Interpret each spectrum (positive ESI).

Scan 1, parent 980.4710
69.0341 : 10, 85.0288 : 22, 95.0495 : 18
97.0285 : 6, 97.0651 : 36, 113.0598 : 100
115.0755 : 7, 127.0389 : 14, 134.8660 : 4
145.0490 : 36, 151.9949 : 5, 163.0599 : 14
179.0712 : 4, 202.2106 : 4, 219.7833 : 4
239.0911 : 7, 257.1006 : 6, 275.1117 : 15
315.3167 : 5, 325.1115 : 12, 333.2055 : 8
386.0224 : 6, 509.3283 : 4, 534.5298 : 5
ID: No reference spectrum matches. Formula: undetermined. Fragments with one fitting formula: 127.0389 C6H7O3+, 115.0755 C6H11O2+, 113.0598 C6H9O2+, 97.0651 C6H9O+, 97.0285 C5H5O2+, 95.0495 C6H7O+, 85.0288 C4H5O2+, 69.0341 C4H5O+. Elutes at 5.2 min.

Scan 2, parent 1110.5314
85.0288 : 45 = C4H5O2+, 91.0394 : 4 = C3H7O3+, 95.0494 : 12 = C6H7O+
97.0287 : 9 = C5H5O2+, 97.0651 : 11 = C6H9O+, 109.0289 : 2
113.0598 : 37 = C6H9O2+, 115.0758 : 2, 127.0390 : 29 = C6H7O3+
131.0701 : 9 = C6H11O3+, 145.0493 : 100, 145.0854 : 4 = C7H13O3+
163.0598 : 59 = C6H11O5+, 239.0914 : 3, 257.1011 : 2
271.0801 : 4, 275.1120 : 4, 289.0892 : 6
325.1122 : 73 = C12H21O10+, 333.2041 : 7 = C20H29O4+
ID: C51H84NO25+; most likely C51H80O25 as [M+NH4]+. No structure assigned. Confidence 0.79. Elutes at 5.7 min.

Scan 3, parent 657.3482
85.0288 : 40 = C4H5O2+, 97.0286 : 12 = C5H5O2+, 127.0387 : 16 = C6H7O3+
137.8985 : 3, 145.0490 : 25, 145.1010 : 6 = C11H13+
151.0387 : 4, 152.9268 : 3, 163.0606 : 10 = C6H11O5+
164.8022 : 4, 201.1266 : 3, 203.1439 : 4
243.1709 : 3, 253.1947 : 4 = C19H25+, 279.2100 : 11 = C21H27+
297.2210 : 100 = C21H29O+, 315.2319 : 29 = C21H31O2+, 501.5157 : 3
546.9095 : 4, 557.4724 : 4, 586.3917 : 3
ID: C33H53O13+; most likely C33H52O13 as [M+H]+. No structure assigned. Confidence 0.79. Elutes at 5.1 min.
Candidates for C33H52O13 [M+H]+, with the chance of each: Carumbelloside I, CC(=O)C1CCC2(O)C3CC=C4CC(OC5OC(COC6OC(CO)C(O)C(O)C6O)C(O)C(O)C5O)CCC4(C)C3CCC12C, p=29%; CC(=O)C1CCC2(O)C3CC=C4CC(OC5OC(CO)C(OC6OC(CO)C(O)C(O)C6O)C(O)C5O)CCC4(C)C3CCC12C, p=6%; none of these, p=65%

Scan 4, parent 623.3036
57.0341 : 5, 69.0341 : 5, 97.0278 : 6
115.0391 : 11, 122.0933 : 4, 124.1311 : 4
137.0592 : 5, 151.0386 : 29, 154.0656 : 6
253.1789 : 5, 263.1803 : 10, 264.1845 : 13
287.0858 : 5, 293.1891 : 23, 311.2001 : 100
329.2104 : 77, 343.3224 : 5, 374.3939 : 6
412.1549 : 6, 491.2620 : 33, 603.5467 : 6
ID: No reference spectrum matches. Candidate ion formulas, none certain: C30H48NaO12+ 0.19. Precursor loses C5H8O4 to 491.2620. Fragments with one fitting formula: 154.0656 C11H8N+, 115.0391 C5H7O3+. Elutes at 5.2 min.

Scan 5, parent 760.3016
143.8560 : 3, 167.0703 : 4, 181.0489 : 14 = C9H9O4+
183.1676 : 3, 193.0857 : 100 = C11H13O3+, 207.0646 : 4
210.0850 : 3, 225.0756 : 15 = C11H13O5+, 242.9048 : 3
405.1425 : 3, 419.1693 : 11 = C22H27O8+, 548.4175 : 3
639.1522 : 3, 745.7140 : 5
ID: Best ion formula, uncertain: C34H50NO18+. Confidence 0.84. Elutes at 5.3 min.

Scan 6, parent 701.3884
85.0288 : 45 = C4H5O2+, 87.0082 : 10 = C3H3O3+, 95.0858 : 22 = C7H11+
97.0287 : 13 = C5H5O2+, 99.0444 : 12 = C5H7O2+, 105.0185 : 19 = C3H5O4+
109.0286 : 28 = C6H5O2+, 109.1014 : 49 = C8H13+, 119.0854 : 11 = C9H11+
121.1011 : 14 = C9H13+, 127.0389 : 72 = C6H7O3+, 145.0492 : 25
159.0284 : 19 = C6H7O5+, 161.1319 : 10 = C12H17+, 173.1322 : 10 = C13H17+
177.1637 : 10 = C13H21+, 187.1477 : 12 = C14H19+, 189.1635 : 25 = C14H21+
201.1634 : 30 = C15H21+, 203.1791 : 35 = C15H23+, 215.1792 : 17 = C16H23+
231.0493 : 20 = C9H11O7+, 389.3170 : 12, 407.3300 : 33 = C29H43O+
435.3247 : 23 = C30H43O2+, 453.3357 : 100 = C30H45O3+, 655.3818 : 11 = C38H55O9+ (CH2O2 lost)
701.3890 : 19 = precursor
ID: Best ion formula, uncertain: C39H57O11+. A better scan would help confirm this. Confidence 0.87. Elutes at 5.7 min.

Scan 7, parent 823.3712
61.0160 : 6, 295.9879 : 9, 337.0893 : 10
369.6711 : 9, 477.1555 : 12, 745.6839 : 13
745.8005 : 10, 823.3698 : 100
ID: Composition C39H60NaO17+; not identified further. This ion alone may not settle the call. Elutes at 5.6 min.

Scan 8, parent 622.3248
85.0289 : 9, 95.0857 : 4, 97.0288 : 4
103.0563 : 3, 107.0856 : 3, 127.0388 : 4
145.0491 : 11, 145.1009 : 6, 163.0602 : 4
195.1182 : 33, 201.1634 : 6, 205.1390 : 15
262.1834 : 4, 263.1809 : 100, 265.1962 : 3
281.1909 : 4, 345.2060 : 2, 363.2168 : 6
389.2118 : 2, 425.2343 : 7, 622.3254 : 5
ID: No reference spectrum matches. Formula: undetermined. Fragments with one fitting formula: 145.1009 C11H13+, 85.0289 C4H5O2+. Elutes at 5.2 min.

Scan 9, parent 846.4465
69.0340 : 15 = C4H5O+, 72.0017 : 5, 85.0290 : 14 = C4H5O2+
95.0494 : 27 = C6H7O+, 97.0652 : 41 = C6H9O+, 113.0598 : 100 = C6H9O2+
127.0390 : 14 = C6H7O3+, 145.0493 : 28, 163.0596 : 15 = C6H11O5+
220.1239 : 6, 239.0910 : 7 = C12H15O5+, 257.1011 : 8 = C12H17O6+
275.1111 : 15 = C12H19O7+, 325.1123 : 9 = C12H21O10+, 333.2063 : 12 = C20H29O4+
495.8145 : 6, 795.1881 : 6
ID: [M+NH4]+ of C41H64O17; a weak lead is CC1OC(OC2CCC3(C)C(CCC4C3CCC3(C)C(C5=CC(=O)OC5)CCC43O)C2)CC(O)C1OC1OC(COC2OC(CO)C(O)C(O)C2O)C(O)C(O)C1O or something close to it. Confidence 0.53. Elutes at 5.4 min.
Candidates for C41H64O17 [M+NH4]+, with the chance of each: CC1OC(OC2CCC3(C)C(CCC4C3CCC3(C)C(C5=CC(=O)OC5)CCC43O)C2)CC(O)C1OC1OC(COC2OC(CO)C(O)C(O)C2O)C(O)C(O)C1O, p=29%; none of these, p=71%

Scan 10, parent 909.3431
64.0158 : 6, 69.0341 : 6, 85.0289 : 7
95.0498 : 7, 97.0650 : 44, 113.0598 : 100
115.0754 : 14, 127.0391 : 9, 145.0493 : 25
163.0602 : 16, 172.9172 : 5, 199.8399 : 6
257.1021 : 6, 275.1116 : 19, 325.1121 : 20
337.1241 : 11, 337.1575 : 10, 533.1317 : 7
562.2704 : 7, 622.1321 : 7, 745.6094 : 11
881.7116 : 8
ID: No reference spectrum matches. Formula: undetermined. Fragments with one fitting formula: 127.0391 C6H7O3+, 115.0754 C6H11O2+, 113.0598 C6H9O2+, 97.0650 C6H9O+, 85.0289 C4H5O2+, 69.0341 C4H5O+. Elutes at 6.0 min.

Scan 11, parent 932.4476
67.0546 : 2, 69.0341 : 14 = C4H5O+, 69.0704 : 3
85.0288 : 9 = C4H5O2+, 95.0495 : 20 = C6H7O+, 97.0285 : 3
97.0651 : 56 = C6H9O+, 113.0598 : 100 = C6H9O2+, 115.0754 : 12 = C6H11O2+
127.0391 : 6 = C6H7O3+, 131.0700 : 11 = C6H11O3+, 145.0494 : 19
147.0650 : 3, 163.0601 : 8 = C6H11O5+, 189.0758 : 4
209.0806 : 3, 225.1109 : 6 = C12H17O4+, 239.0911 : 4 = C12H15O5+
257.1010 : 7 = C12H17O6+, 275.1119 : 12 = C12H19O7+, 325.1124 : 8 = C12H21O10+
328.1649 : 2, 331.1897 : 33 = C20H27O4+, 337.1015 : 4
337.1340 : 3, 461.2523 : 17 = C26H37O7+, 548.1231 : 3
745.7920 : 5
ID: C44H70NO20+; most likely C44H66O20 as [M+NH4]+. No structure assigned. Confidence 0.78. Elutes at 5.8 min.

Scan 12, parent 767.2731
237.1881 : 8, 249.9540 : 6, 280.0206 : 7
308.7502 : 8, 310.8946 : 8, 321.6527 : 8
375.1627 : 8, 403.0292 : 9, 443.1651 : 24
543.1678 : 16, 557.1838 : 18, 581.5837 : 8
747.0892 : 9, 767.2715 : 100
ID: Composition C34H48NaO18+; not identified further. Elutes at 5.1 min.

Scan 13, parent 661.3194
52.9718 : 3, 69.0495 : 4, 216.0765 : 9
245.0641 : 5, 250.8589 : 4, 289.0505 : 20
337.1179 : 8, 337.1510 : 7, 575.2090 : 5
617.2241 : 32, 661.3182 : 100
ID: Composition C33H50NaO12+; not identified further. This ion alone may not settle the call. Elutes at 5.9 min.

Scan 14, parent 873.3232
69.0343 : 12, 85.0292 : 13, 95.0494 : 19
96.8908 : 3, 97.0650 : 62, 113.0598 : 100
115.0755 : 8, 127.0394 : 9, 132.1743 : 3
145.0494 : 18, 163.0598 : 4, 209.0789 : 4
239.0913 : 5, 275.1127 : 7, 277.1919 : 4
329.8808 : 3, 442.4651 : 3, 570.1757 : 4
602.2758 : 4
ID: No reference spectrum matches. Formula: undetermined. Fragments with one fitting formula: 127.0394 C6H7O3+, 115.0755 C6H11O2+, 113.0598 C6H9O2+, 97.0650 C6H9O+, 95.0494 C6H7O+. Elutes at 5.9 min.

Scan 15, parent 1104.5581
85.0288 : 22 = C4H5O2+, 95.0496 : 41 = C6H7O+, 97.0651 : 74 = C6H9O+
113.0599 : 94 = C6H9O2+, 115.0754 : 17 = C6H11O2+, 127.0389 : 15 = C6H7O3+
129.0549 : 5 = C6H9O3+, 131.0702 : 24 = C6H11O3+, 145.0494 : 58
145.0857 : 56 = C7H13O3+, 156.8230 : 5, 163.0601 : 21 = C6H11O5+
181.0876 : 6, 189.0753 : 8 = C8H13O5+, 225.1110 : 6 = C12H17O4+
229.1582 : 10 = C16H21O+, 239.0910 : 10 = C12H15O5+, 257.0997 : 12
275.1119 : 22 = C12H19O7+, 289.0908 : 6 = C12H17O8+, 293.1214 : 7
325.1120 : 100 = C12H21O10+, 370.9814 : 6, 747.0018 : 11
ID: Best ion formula, uncertain: C53H86NO23+. Confidence 0.77. Elutes at 6.0 min.
Candidates for C53H82O23 [M+NH4]+, with the chance of each: CC1(C)CCC2=C(C1)C1=CCC3C4(C)CCC(OC5OC(C(=O)O)C(O)C(OC6OC(CO)C(O)C(O)C6OC6OC(CO)C(O)C(O)C6O)C5OC5OC(CO)C(O)C(O)C5O)C(C)(C)C4CCC3(C)C1(C)CC2=O, p=13%; none of these, p=87%

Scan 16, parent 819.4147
113.0598 : 100 = C6H9O2+, 114.0631 : 19, 115.0747 : 6 = C6H11O2+
127.0389 : 12 = C6H7O3+, 145.0493 : 37, 145.0856 : 17 = C7H13O3+
146.0525 : 8, 163.0599 : 12 = C6H11O5+, 189.0755 : 3
195.0649 : 3, 231.0858 : 3, 239.0910 : 12 = C12H15O5+
240.0938 : 5, 257.1006 : 16 = C12H17O6+, 258.1053 : 6
275.1116 : 24 = C12H19O7+, 276.1151 : 12, 315.1945 : 16 = C20H27O3+
316.1970 : 13, 325.1115 : 13, 326.1156 : 6
331.1889 : 4, 332.1947 : 5, 333.2052 : 50 = C20H29O4+
334.2089 : 47, 420.1703 : 11, 420.6734 : 4
745.6317 : 4
ID: C41H64NaO15+; most likely C41H64O15 as [M+Na]+. No structure assigned. This ion alone may not settle the call. Confidence 0.80. Elutes at 5.4 min.

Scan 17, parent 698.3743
69.0340 : 10 = C4H5O+, 79.0544 : 3, 81.9168 : 2
85.0287 : 7 = C4H5O2+, 85.9870 : 3, 95.0494 : 22 = C6H7O+
97.0650 : 57 = C6H9O+, 100.9915 : 2, 113.0598 : 100 = C6H9O2+
115.0753 : 4, 127.0394 : 4 = C6H7O3+, 145.0492 : 8
167.0691 : 3, 239.0907 : 4, 311.2001 : 6 = C21H27O2+
329.2111 : 10 = C21H29O3+, 347.2209 : 19 = C21H31O4+, 365.8757 : 3
369.7521 : 3, 371.2190 : 5, 389.2310 : 8 = C23H33O5+
487.7852 : 3
ID: C35H56NO13+; most likely C35H52O13 as [M+NH4]+. No structure assigned. Confidence 0.72. Elutes at 5.9 min.
Candidates for C35H52O13 [M+NH4]+, with the chance of each: Boivinide d, CC1OC(OC2CCC3(C=O)C(CCC4C3CCC3(C)C(C5=CC(=O)OC5)CCC43O)C2)CC(O)C1OC1OC(CO)C(O)C(O)C1O, p=13%; CC1OC(OC2CCC3(C)C4CCC5(C)C(C6=CC(=O)OC6)CCC5(O)C4=CCC3(O)C2)CC(O)C1OC1OC(CO)C(O)C(O)C1O, p=6%; none of these, p=81%

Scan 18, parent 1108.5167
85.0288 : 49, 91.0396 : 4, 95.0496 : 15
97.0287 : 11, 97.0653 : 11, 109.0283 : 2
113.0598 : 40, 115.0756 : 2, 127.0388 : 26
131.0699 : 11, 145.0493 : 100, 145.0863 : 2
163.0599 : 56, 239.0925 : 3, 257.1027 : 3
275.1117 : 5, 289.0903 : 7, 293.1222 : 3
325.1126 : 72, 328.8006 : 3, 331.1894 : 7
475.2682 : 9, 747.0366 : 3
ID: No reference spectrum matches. Formula: undetermined. Fragments with one fitting formula: 127.0388 C6H7O3+, 113.0598 C6H9O2+, 97.0653 C6H9O+, 97.0287 C5H5O2+, 95.0496 C6H7O+, 85.0288 C4H5O2+. Elutes at 5.6 min.

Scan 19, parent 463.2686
57.9719 : 2, 67.0548 : 4, 69.0341 : 34 = C4H5O+
73.0290 : 3, 95.0494 : 16 = C6H7O+, 113.0598 : 54 = C6H9O2+
131.0702 : 53 = C6H11O3+, 167.8030 : 3, 183.1169 : 6 = C14H15+
197.1321 : 15 = C15H17+, 199.1481 : 28 = C15H19+, 222.2142 : 3
237.1632 : 14 = C18H21+, 251.1786 : 4, 271.1687 : 7 = C18H23O2+
279.1729 : 8, 297.1844 : 47 = C20H25O2+, 315.1575 : 6 = C19H23O4+
315.1946 : 100 = C20H27O3+, 333.2049 : 26 = C20H29O4+, 463.2683 : 13 = precursor
ID: C26H39O7+; most likely C26H38O7 as [M+H]+. No structure assigned. Confidence 0.74. Elutes at 6.0 min.

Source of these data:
Organism: Pachypodium succulentum
MS platform: Orbitrap Fusion
Sample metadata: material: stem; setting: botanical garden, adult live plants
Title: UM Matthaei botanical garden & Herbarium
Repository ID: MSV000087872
